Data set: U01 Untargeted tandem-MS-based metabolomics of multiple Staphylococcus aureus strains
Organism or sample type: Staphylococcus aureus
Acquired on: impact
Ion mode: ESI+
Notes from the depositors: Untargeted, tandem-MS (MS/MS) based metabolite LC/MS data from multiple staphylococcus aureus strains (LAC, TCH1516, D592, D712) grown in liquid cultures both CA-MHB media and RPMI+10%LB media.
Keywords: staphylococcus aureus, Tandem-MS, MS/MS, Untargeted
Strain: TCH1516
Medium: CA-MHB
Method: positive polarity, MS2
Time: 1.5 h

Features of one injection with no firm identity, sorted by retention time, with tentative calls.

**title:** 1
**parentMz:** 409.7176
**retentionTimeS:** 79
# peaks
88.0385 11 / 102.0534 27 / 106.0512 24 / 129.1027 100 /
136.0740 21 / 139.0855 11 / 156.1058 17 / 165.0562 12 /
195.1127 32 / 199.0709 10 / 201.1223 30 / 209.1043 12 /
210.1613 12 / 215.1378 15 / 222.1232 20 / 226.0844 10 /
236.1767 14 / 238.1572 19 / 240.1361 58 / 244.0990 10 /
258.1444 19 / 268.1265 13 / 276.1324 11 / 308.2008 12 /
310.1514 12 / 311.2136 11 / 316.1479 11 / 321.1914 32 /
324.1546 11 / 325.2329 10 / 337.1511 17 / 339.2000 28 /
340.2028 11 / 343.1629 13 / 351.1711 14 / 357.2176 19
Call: Low-mass fragments fit 129.1027 C6H13N2O+, 102.0534 C4H8NO2+, 88.0385 C3H6NO2+.

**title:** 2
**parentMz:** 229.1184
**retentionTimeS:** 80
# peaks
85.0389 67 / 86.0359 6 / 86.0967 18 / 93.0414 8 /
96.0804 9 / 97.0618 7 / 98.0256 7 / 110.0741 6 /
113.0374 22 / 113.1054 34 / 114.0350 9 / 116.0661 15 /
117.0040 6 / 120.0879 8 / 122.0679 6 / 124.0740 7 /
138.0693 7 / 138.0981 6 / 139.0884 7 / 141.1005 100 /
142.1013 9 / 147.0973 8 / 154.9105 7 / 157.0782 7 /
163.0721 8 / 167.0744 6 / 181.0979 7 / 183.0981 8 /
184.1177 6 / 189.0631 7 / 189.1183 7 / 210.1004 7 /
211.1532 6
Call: Ion C10H17N2O4+, likely [M+H]+ of C10H16N2O4; structure open. Likely class: Carboxylic acids and derivatives. A better scan would help confirm this.
Possible structures for C10H16N2O4 [M+H]+ (probability): 2-(5-butan-2-yl-3,6-dioxopiperazin-2-yl)acetic acid, CCC(C)C1NC(=O)C(CC(=O)O)NC1=O (in silico) (9%); CC(C)CC1NC(=O)C(CC(=O)O)NC1=O (8%); none of these (83%)

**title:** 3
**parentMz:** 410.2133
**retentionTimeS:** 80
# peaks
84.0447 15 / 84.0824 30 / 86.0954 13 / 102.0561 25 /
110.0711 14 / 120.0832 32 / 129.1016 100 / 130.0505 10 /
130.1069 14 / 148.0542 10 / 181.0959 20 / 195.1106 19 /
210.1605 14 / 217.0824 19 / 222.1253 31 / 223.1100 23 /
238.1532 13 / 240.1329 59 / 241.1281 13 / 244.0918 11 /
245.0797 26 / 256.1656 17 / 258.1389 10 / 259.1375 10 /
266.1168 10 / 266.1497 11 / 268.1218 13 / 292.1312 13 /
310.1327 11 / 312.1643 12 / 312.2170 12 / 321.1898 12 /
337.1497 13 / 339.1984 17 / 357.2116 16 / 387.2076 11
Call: Low-mass fragments fit 86.0954 C5H12N+, 84.0447 C4H6NO+. Possible markers: 84.0447 (glutamate or glutamine fragment).

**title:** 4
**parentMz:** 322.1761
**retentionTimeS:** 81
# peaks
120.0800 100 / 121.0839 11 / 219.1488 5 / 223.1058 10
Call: [M+H]+ of C16H23N3O4; probably Val-Phe-Gly, CC(C)C(N)C(=O)NC(Cc1ccccc1)C(=O)NCC(=O)O or a near isomer. Likely class: Polypeptides.
Possible structures for C16H23N3O4 [M+H]+ (probability): Val-Phe-Gly, CC(C)C(N)C(=O)NC(Cc1ccccc1)C(=O)NCC(=O)O (76%); none of these (24%)

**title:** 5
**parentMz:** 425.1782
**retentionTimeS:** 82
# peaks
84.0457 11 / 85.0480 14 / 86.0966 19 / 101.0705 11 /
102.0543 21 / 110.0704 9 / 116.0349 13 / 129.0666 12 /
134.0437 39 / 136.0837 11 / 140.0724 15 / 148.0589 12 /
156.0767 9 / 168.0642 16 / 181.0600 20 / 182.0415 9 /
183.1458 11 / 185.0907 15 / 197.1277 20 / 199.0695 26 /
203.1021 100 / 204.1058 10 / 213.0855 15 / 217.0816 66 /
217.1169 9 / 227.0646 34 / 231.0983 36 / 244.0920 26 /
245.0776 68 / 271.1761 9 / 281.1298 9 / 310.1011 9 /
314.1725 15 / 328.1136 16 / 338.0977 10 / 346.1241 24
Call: Neutral losses: C12H20O10 to 101.0705. Low-mass fragments fit 102.0543 C4H8NO2+, 101.0705 C4H9N2O+, 86.0966 C5H12N+. Possible markers: 86.0966 (leucine or isoleucine immonium).

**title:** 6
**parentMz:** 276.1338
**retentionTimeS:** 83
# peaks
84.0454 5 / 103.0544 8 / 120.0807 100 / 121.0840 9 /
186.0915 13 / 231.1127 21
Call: Neutral losses: CH3NO to 231.1127. [M+H]+ of C14H17N3O3; a weak lead is Cyclo(S-Phe-S-Gln), NC(=O)CCC1NC(=O)C(Cc2ccccc2)NC1=O or something close to it. Likely class: Carboxylic acids and derivatives.
Possible structures for C14H17N3O3 [M+H]+ (probability): Cyclo(S-Phe-S-Gln), NC(=O)CCC1NC(=O)C(Cc2ccccc2)NC1=O (66%); none of these (34%)

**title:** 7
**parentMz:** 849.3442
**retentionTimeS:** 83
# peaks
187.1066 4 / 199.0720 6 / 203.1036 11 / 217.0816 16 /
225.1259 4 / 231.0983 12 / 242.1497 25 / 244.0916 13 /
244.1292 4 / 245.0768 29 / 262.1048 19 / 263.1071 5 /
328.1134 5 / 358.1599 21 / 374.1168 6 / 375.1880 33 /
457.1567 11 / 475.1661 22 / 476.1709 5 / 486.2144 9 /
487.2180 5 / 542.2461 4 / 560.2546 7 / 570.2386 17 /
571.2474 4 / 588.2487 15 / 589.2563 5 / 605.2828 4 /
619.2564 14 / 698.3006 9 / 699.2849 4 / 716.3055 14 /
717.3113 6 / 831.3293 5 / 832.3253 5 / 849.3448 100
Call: Neutral losses: H2O to 831.3293. Tentative composition C33H53N8O18+.

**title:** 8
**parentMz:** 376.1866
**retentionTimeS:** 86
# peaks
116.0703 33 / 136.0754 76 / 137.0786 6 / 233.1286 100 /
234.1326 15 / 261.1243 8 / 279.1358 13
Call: Main product ions: 233.1286 C13H17N2O2+, 136.0754 C8H10NO+, 116.0703 C5H10NO2+. [M+H]+ of C19H25N3O5; a weak lead is Pro-Tyr-Pro, O=C(NC(Cc1ccc(O)cc1)C(=O)N1CCCC1C(=O)O)C1CCCN1 or something close to it. Likely class: Polypeptides.
Possible structures for C19H25N3O5 [M+H]+ (probability): Pro-Tyr-Pro, O=C(NC(Cc1ccc(O)cc1)C(=O)N1CCCC1C(=O)O)C1CCCN1 (64%); Tyr-Pro-Pro, NC(Cc1ccc(O)cc1)C(=O)N1CCCC1C(=O)N1CCCC1C(=O)O (8%); none of these (28%)

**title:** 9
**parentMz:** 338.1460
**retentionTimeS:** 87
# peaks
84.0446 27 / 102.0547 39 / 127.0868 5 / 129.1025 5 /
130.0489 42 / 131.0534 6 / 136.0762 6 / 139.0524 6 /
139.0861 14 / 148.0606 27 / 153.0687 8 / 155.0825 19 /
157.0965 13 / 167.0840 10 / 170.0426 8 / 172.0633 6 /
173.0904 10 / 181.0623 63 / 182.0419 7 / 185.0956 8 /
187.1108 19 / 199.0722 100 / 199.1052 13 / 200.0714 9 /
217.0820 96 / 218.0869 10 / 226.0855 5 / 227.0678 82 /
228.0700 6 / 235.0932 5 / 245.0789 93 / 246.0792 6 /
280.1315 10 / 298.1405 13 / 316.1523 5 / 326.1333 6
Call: Low-mass fragments fit 136.0762 C8H10NO+, 127.0868 C6H11N2O+, 102.0547 C4H8NO2+, 84.0446 C4H6NO+. Possible markers: 84.0446 (glutamate or glutamine fragment). Candidate ion formulas, none certain: C14H20N5O5+ 0.19.

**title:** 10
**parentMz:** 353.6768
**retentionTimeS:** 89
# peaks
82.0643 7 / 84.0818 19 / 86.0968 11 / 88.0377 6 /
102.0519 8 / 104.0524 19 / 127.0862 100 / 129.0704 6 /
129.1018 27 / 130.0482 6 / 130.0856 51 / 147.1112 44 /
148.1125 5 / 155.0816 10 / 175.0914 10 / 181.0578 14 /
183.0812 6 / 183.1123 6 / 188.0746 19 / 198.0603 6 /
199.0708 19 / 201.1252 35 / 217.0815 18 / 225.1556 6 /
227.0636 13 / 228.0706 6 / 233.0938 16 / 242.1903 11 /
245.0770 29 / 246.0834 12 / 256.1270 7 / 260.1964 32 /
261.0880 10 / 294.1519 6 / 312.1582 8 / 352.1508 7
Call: Low-mass fragments fit 147.1112 C6H15N2O2+, 129.0704 C10H9+, 88.0377 C3H6NO2+, 86.0968 C5H12N+.

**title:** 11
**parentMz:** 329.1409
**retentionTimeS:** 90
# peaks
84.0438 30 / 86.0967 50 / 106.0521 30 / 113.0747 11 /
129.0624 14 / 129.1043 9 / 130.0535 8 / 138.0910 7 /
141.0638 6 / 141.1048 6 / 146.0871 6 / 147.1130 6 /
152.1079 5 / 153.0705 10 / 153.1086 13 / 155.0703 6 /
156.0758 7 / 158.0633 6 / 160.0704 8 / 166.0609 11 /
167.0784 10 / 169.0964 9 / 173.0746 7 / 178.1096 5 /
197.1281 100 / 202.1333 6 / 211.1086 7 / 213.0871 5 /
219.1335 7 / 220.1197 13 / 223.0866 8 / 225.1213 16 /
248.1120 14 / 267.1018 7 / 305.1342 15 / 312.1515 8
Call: Neutral losses: C6H8O6 to 153.1086. Low-mass fragments fit 86.0967 C5H12N+, 84.0438 C4H6NO+. Possible markers: 86.0967 (leucine or isoleucine immonium), 84.0438 (glutamate or glutamine fragment).

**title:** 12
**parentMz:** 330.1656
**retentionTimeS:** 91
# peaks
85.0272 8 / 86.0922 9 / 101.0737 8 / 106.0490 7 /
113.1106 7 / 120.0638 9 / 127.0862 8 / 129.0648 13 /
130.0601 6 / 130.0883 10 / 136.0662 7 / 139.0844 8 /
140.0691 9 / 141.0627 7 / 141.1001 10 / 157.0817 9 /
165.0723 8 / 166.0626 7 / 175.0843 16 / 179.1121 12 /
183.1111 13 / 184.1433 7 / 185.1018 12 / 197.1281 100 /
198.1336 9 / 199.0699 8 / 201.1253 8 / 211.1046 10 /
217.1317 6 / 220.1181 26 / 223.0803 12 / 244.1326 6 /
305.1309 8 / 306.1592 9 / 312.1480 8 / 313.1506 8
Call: Ion C14H24N3O6+, likely [M+H]+ of C14H23N3O6; structure open. A better scan would help confirm this.

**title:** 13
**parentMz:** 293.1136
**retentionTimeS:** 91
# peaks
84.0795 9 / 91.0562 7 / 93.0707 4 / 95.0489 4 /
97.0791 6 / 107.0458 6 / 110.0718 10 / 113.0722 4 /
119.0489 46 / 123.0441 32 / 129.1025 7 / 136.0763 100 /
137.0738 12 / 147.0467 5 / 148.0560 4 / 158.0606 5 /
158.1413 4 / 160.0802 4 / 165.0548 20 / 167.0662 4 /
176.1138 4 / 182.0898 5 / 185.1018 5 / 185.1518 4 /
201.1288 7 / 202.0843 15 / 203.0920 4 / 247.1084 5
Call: Ion C14H17N2O5+, likely [M+H]+ of C14H16N2O5; structure open. Likely class: Carboxylic acids and derivatives.
Possible structures (probability): Glutamyltyrosine, NC(CCC(=O)NC(Cc1ccc(O)cc1)C(=O)O)C(=O)O as [M+H-H2O]+ (18%); NC(=O)C1CC(=O)N(C(Cc2ccc(O)cc2)C(=O)O)C1 as [M+H]+ (4%); none of these (78%)

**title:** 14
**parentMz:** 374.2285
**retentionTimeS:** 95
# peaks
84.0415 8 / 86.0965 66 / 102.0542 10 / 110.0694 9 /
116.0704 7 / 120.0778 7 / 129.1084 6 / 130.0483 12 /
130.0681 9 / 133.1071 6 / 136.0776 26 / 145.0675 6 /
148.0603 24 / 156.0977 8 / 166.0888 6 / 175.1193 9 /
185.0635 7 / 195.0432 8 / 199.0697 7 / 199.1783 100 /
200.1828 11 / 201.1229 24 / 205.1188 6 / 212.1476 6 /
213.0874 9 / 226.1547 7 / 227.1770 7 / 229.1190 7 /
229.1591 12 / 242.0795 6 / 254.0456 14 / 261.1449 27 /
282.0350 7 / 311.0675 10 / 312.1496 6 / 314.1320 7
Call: Ion C17H32N3O6+, likely [M+H]+ of C17H31N3O6; structure open. A better scan would help confirm this.
Possible structures for C17H31N3O6 [M+H]+ (probability): Leu-Leu-Glu, CC(C)CC(N)C(=O)NC(CC(C)C)C(=O)NC(CCC(=O)O)C(=O)O (15%); Ile-Ile-Glu, CCC(C)C(N)C(=O)NC(C(=O)NC(CCC(=O)O)C(=O)O)C(C)CC (6%); Ile-Leu-Glu, CCC(C)C(N)C(=O)NC(CC(C)C)C(=O)NC(CCC(=O)O)C(=O)O (6%); Leu-Ile-Glu, CCC(C)C(NC(=O)C(N)CC(C)C)C(=O)NC(CCC(=O)O)C(=O)O (3%); Leu-Glu-Leu, CC(C)CC(N)C(=O)NC(CCC(=O)O)C(=O)NC(CC(C)C)C(=O)O (3%); none of these (67%)

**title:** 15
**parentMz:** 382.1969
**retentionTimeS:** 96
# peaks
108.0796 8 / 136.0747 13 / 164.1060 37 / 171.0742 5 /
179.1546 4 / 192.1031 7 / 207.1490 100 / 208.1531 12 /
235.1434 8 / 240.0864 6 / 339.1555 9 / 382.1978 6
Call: Tentative composition C18H28N3O6+.

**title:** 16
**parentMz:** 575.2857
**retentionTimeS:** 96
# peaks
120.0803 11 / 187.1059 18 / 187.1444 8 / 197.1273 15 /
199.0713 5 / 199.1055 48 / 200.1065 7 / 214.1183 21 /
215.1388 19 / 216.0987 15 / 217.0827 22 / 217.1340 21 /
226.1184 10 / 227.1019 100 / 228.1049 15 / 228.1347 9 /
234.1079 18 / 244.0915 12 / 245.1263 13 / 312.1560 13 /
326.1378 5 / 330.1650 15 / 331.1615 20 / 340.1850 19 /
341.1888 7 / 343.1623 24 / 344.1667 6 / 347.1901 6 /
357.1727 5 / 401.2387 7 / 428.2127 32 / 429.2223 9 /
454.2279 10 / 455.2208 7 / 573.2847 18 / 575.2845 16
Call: [M+H]+ of C27H38N6O8; a weak lead is NC(=O)CCC(NC(=O)C1CCCN1C(=O)C1CCCN1C(=O)C(N)Cc1ccccc1)C(=O)NC(CO)C(=O)O or something close to it. Likely class: Polypeptides. A better scan would help confirm this.
Possible structures for C27H38N6O8 [M+H]+ (probability): NC(=O)CCC(NC(=O)C1CCCN1C(=O)C1CCCN1C(=O)C(N)Cc1ccccc1)C(=O)NC(CO)C(=O)O (56%); none of these (44%)
